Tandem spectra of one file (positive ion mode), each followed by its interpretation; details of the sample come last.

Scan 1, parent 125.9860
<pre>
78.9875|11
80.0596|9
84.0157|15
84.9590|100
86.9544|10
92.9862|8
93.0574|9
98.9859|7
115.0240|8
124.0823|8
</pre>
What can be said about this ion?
Reads as inorganic or metal-containing ion. A better scan would help confirm this. RT 1.0 min.

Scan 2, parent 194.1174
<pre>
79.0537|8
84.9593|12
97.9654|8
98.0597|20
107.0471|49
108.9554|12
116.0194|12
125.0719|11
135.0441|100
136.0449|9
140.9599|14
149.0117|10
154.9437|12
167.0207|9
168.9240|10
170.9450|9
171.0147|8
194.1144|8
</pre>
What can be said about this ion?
Likely formula C11H15NO2 ([M+H]+, ion C11H16NO2+). Much of the strong signal is not assigned to this ion. RT 1.0 min.

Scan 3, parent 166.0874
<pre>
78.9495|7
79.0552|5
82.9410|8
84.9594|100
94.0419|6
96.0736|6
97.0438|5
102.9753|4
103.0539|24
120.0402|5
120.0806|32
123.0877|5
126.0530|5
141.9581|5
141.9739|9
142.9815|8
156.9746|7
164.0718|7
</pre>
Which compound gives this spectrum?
Ion formula probably C9H12NO2+. A better scan would help confirm this. Much of the strong signal is not assigned to this ion. RT 1.0 min.

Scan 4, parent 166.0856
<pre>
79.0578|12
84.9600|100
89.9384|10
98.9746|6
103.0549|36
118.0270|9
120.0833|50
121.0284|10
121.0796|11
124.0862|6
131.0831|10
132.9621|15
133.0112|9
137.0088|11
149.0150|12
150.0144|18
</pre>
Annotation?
Ion formula probably C9H12NO2+. A better scan would help confirm this. Much of the strong signal is not assigned to this ion. RT 1.0 min.

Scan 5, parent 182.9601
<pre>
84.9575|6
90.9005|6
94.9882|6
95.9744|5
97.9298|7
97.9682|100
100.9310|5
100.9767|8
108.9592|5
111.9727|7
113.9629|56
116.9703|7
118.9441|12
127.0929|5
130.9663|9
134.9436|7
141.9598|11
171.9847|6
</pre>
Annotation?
Reads as inorganic or metal-containing ion. RT 1.3 min.

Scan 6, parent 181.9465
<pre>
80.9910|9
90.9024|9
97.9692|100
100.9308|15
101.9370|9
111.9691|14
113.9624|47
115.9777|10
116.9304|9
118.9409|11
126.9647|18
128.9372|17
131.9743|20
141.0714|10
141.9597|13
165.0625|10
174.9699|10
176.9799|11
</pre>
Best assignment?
Reads as inorganic or metal-containing ion. RT 1.3 min.

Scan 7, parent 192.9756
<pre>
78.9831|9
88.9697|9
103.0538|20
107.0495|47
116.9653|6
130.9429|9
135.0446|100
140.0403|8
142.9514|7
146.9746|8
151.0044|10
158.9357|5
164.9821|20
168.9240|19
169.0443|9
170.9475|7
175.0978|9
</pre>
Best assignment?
Unknown. RT 1.4 min.

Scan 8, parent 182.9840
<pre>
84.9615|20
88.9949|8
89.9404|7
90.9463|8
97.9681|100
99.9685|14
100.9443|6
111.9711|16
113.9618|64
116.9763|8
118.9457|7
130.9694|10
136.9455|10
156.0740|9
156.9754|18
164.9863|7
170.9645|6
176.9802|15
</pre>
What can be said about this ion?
Reads as inorganic or metal-containing ion. RT 1.4 min.

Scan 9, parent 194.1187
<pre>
84.9584|10
98.0611|9
107.0510|33
108.0530|8
110.0570|8
112.0238|7
113.9103|7
116.9876|10
118.9425|13
119.0938|12
133.9614|10
134.9401|7
135.0442|100 "C8H7O2+"
140.0323|7
151.0294|8
156.0402|7
171.9485|5
</pre>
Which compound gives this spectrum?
Ion formula C11H16NO2+; adduct and structure open. A better scan would help confirm this. RT 1.4 min.
Possible structures for C11H16NO2 [M]+ (probability): (4-carboxyphenyl)methyl-trimethylazanium, C[N+](C)(C)Cc1ccc(C(=O)O)cc1 26%; C[N+](C)(C)CC(=O)c1ccc(O)cc1 (in silico) 6%; not listed 68%

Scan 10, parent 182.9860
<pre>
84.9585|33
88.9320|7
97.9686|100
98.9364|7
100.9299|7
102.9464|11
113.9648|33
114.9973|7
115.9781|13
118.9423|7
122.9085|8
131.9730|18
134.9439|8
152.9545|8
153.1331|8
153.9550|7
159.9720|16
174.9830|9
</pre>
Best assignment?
Reads as inorganic or metal-containing ion. RT 1.9 min.

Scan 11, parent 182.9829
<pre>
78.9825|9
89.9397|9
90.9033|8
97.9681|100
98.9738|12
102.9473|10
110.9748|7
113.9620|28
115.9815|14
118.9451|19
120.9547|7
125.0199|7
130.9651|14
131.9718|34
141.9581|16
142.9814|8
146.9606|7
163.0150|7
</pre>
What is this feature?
Reads as inorganic or metal-containing ion. RT 1.9 min.

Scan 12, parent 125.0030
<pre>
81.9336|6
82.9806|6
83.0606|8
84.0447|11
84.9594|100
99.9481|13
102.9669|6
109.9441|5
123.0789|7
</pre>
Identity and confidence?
Reads as inorganic or metal-containing ion. RT 2.0 min.

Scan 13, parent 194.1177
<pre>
77.0381|4
79.0563|4
91.0550|3
107.0493|78 "C7H7O+"
108.0530|9
135.0442|100 "C8H7O2+"
136.0475|12
164.9835|4
194.1171|8 "precursor"
</pre>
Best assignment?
Ion formula C11H16NO2+; adduct and structure open. A better scan would help confirm this. RT 2.2 min.

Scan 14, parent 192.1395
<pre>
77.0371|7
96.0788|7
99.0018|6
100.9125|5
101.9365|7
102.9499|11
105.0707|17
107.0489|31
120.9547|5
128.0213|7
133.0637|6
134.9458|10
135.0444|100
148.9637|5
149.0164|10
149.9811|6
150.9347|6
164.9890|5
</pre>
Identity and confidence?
Ion formula C12H18NO+; adduct and structure open. A better scan would help confirm this. Much of the strong signal is not assigned to this ion. RT 2.3 min.

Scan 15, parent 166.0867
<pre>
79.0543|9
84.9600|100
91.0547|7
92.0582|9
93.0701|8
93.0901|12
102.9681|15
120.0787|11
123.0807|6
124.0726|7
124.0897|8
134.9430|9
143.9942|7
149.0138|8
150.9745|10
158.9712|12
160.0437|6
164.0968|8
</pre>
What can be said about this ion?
Ion formula probably C9H12NO2+. A better scan would help confirm this. Much of the strong signal is not assigned to this ion. RT 2.4 min.

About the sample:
Acquired on: maXis
Run type: blank
Method: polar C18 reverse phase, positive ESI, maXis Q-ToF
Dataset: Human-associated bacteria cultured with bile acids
